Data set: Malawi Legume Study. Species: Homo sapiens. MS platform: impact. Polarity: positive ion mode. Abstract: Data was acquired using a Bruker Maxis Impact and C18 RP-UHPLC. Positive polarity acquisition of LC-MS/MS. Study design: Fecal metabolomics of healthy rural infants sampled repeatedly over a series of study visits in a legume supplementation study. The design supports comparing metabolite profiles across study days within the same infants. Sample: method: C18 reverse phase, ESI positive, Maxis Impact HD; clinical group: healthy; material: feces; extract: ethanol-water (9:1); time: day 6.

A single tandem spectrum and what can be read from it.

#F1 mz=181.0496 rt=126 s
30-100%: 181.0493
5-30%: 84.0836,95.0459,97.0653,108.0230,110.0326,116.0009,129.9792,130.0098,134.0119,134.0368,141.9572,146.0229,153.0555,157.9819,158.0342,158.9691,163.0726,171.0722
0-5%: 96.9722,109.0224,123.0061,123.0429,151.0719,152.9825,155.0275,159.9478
Mass differences fit CO to 153.0555. Assigned ions: 153.0555 C8H9O3+, 123.0429 C7H7O2+, 97.0653 C6H9O+. Likely formula C9H8O4 ([M+H]+, ion C9H9O4+).
